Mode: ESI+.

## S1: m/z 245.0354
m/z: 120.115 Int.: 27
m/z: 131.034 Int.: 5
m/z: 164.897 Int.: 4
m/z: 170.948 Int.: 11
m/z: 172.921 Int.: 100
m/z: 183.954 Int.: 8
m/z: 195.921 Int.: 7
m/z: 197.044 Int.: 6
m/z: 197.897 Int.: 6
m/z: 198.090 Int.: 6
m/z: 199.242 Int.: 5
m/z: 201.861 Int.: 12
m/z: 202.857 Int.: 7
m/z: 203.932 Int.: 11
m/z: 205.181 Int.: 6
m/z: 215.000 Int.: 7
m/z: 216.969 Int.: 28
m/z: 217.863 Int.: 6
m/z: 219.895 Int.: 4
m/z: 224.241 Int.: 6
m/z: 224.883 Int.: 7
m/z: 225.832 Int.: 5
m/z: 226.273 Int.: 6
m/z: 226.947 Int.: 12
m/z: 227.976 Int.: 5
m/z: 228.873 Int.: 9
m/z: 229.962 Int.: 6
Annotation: Reads as inorganic or metal-containing ion. Elutes at 1131 s.

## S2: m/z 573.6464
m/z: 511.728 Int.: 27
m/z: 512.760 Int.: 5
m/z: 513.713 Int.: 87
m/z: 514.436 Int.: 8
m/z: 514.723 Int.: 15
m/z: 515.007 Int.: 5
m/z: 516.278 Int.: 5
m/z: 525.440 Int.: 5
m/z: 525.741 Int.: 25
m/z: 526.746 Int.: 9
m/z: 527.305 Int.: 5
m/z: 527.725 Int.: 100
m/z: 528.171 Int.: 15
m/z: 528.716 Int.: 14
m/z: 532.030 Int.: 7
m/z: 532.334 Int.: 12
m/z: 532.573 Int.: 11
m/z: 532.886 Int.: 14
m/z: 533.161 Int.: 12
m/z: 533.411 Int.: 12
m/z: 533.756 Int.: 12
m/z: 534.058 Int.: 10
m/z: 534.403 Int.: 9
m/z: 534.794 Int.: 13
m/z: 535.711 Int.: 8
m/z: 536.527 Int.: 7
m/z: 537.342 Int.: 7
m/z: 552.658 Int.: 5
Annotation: Reads as inorganic or metal-containing ion. Elutes at 1122 s.

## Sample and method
Species: Fungi
Instrument: amaZon X
Preparation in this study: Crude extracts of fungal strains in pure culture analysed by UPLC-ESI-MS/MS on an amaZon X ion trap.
This injection: material: crude extract of pure fungal culture; method: UPLC-ESI-MS/MS, amaZon X; setting: root endosphere isolate
Dataset: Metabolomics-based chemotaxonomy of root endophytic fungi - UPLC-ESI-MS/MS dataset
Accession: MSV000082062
